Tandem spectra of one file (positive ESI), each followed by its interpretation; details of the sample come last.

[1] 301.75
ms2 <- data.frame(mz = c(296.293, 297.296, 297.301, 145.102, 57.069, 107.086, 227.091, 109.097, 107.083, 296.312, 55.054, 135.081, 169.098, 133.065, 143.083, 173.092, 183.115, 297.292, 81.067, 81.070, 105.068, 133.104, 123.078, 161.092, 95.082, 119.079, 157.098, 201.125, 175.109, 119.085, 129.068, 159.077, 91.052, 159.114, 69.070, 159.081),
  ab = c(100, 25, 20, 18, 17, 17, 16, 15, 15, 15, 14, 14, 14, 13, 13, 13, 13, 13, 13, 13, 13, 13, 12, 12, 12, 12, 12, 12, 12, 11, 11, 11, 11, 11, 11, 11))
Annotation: By mass alone: 81.070 C6H9+, 69.070 C5H9+, 55.054 C4H7+. Formula: undetermined. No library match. It comes off at 28.0 min.

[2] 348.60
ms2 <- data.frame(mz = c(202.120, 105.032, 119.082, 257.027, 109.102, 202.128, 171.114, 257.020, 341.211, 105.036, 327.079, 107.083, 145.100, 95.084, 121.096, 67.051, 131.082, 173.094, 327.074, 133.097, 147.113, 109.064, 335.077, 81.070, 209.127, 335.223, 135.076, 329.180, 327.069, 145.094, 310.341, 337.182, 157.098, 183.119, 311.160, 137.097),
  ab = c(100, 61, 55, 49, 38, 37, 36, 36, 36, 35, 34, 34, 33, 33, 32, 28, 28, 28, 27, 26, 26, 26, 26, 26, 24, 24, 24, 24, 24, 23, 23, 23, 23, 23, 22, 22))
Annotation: By mass alone: 147.113 C6H15N2O2+, 137.097 C9H13O+, 119.082 C4H11N2O2+, 109.102 C8H13+, 81.070 C6H9+. Formula: undetermined. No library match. It comes off at 28.0 min.

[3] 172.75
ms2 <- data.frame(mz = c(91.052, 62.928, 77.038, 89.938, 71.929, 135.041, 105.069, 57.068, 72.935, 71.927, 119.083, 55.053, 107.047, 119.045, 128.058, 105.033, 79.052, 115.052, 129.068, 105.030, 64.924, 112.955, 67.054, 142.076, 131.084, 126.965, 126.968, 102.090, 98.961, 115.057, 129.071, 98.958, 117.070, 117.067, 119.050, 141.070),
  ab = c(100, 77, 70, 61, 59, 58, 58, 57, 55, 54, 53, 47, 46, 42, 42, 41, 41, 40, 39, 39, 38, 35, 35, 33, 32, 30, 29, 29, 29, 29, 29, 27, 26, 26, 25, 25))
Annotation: Formula: undetermined. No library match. It comes off at 28.0 min.

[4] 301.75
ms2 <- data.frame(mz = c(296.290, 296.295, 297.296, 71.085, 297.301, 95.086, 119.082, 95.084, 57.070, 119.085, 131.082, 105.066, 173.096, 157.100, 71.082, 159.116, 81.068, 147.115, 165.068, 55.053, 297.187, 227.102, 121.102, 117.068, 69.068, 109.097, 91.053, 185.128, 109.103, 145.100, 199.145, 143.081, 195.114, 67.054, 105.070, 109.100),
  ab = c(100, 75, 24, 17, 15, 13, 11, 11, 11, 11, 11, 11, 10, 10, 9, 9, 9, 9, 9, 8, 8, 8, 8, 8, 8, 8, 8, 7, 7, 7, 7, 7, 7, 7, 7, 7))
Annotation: By mass alone: 71.085 C5H11+, 57.070 C4H9+. Formula: undetermined. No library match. It comes off at 28.0 min.

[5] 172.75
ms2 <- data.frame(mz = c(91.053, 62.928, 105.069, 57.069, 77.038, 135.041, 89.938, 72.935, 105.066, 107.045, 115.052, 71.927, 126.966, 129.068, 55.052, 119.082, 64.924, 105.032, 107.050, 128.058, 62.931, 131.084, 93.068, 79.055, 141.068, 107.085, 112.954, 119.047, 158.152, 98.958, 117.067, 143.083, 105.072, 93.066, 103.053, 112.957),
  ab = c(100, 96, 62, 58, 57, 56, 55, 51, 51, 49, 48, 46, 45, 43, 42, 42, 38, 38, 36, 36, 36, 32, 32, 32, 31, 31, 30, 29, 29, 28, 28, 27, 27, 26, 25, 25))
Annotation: Formula: undetermined. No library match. It comes off at 28.1 min.

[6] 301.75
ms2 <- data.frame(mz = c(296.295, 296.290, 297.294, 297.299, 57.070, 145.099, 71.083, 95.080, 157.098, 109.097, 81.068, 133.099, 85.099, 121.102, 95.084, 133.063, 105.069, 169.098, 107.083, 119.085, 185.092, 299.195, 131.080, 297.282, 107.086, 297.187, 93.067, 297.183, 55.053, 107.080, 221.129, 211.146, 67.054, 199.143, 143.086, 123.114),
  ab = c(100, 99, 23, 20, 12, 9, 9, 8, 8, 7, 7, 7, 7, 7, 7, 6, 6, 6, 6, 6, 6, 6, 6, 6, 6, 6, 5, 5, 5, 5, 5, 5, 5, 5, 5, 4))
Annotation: By mass alone: 57.070 C4H9+. Formula: undetermined. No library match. It comes off at 28.1 min.

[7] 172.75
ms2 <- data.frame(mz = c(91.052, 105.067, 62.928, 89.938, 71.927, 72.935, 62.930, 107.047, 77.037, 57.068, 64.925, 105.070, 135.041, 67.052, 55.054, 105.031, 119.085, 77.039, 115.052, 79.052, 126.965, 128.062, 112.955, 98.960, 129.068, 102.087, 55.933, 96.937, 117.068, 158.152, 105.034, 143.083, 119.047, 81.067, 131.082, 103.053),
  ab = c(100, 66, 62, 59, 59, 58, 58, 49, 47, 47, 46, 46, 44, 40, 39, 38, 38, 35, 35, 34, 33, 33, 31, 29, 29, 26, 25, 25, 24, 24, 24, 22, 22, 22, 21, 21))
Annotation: Formula: undetermined. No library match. It comes off at 28.1 min.

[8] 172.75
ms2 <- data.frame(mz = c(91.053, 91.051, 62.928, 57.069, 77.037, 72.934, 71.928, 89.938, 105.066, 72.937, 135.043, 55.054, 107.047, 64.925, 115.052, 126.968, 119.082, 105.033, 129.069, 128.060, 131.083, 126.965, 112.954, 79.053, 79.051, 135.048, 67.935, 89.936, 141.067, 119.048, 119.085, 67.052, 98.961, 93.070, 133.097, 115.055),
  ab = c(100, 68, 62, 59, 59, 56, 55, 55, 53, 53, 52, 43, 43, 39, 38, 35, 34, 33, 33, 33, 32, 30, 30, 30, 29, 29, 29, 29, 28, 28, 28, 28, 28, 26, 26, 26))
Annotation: Formula: undetermined. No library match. It comes off at 28.1 min.

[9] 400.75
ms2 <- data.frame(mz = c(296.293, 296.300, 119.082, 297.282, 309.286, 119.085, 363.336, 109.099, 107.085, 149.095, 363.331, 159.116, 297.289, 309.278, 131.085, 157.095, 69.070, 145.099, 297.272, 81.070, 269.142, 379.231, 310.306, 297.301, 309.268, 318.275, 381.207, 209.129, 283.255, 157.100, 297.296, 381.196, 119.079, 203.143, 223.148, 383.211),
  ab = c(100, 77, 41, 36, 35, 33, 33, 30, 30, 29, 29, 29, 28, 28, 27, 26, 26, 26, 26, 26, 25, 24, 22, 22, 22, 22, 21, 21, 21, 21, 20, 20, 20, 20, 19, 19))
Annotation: By mass alone: 119.082 C4H11N2O2+, 81.070 C6H9+, 69.070 C5H9+. Formula: undetermined. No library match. It comes off at 28.1 min.

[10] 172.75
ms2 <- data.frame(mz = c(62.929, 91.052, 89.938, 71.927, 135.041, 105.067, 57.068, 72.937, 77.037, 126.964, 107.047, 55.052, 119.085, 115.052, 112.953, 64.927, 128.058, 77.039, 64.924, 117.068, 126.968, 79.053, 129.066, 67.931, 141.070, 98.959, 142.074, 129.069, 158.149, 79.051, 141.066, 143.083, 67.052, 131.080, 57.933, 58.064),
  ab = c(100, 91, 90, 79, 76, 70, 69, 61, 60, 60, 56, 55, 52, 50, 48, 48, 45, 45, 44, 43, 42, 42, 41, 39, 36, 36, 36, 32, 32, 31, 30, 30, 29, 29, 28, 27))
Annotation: Formula: undetermined. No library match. It comes off at 28.1 min.

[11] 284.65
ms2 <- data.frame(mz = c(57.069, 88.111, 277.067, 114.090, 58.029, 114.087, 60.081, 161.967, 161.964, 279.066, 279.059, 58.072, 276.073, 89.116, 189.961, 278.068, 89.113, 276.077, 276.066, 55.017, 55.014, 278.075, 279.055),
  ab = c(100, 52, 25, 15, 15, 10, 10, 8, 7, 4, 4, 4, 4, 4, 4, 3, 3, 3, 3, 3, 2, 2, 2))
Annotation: By mass alone: 60.081 C3H10N+, 58.029 C2H4NO+. Formula: undetermined. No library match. It comes off at 28.1 min.

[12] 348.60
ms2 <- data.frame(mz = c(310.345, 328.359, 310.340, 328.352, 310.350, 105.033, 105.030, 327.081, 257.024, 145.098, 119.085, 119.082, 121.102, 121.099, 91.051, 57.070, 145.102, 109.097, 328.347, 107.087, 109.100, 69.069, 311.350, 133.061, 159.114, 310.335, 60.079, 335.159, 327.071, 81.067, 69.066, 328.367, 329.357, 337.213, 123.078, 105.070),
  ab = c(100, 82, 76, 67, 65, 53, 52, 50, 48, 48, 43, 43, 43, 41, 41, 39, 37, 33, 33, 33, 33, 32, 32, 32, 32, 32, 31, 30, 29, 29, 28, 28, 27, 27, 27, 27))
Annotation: By mass alone: 121.102 C9H13+, 119.082 C4H11N2O2+, 105.070 C8H9+, 57.070 C4H9+. Formula: undetermined. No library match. It comes off at 28.1 min.

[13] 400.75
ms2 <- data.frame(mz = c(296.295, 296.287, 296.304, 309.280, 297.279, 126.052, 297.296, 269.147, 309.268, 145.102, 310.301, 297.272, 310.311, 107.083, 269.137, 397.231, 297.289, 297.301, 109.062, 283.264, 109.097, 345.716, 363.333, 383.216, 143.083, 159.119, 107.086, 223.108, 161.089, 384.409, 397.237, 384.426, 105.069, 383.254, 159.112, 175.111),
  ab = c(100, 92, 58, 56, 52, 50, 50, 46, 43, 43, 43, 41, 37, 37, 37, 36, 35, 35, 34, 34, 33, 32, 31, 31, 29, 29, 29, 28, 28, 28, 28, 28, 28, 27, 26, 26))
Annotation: By mass alone: 107.086 C8H11+. Formula: undetermined. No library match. It comes off at 28.1 min.

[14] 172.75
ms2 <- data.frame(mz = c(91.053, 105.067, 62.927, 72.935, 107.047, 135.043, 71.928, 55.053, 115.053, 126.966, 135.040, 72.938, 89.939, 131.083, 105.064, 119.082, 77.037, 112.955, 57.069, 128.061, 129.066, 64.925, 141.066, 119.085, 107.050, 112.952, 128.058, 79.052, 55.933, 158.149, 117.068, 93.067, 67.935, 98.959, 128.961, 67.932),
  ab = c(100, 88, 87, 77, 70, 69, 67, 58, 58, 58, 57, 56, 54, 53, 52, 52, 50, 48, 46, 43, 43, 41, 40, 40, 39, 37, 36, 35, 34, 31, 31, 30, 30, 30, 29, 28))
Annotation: Formula: undetermined. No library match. It comes off at 28.1 min.

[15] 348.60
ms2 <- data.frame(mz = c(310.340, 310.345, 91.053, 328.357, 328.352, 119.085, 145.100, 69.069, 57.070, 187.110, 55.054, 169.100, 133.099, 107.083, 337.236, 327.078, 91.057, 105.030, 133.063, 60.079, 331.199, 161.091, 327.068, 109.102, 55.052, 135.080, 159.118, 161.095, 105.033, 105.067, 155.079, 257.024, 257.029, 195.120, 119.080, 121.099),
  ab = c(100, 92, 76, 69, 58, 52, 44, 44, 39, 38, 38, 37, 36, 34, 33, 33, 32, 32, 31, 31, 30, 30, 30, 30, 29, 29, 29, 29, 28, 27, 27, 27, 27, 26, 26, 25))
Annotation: By mass alone: 135.080 C9H11O+, 109.102 C8H13+, 57.070 C4H9+, 55.054 C4H7+. Formula: undetermined. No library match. It comes off at 28.1 min.

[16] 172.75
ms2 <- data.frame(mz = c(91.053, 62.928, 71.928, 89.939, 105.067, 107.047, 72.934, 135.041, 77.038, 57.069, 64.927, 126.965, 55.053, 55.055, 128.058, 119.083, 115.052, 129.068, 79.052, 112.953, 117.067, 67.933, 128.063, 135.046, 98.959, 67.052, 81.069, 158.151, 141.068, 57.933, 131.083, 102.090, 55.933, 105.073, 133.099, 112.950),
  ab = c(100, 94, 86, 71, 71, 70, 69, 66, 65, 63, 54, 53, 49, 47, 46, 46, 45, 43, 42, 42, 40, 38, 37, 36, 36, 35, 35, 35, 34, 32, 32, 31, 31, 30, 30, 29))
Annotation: Formula: undetermined. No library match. It comes off at 28.1 min.

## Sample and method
Species named by the depositors: Water
Preparation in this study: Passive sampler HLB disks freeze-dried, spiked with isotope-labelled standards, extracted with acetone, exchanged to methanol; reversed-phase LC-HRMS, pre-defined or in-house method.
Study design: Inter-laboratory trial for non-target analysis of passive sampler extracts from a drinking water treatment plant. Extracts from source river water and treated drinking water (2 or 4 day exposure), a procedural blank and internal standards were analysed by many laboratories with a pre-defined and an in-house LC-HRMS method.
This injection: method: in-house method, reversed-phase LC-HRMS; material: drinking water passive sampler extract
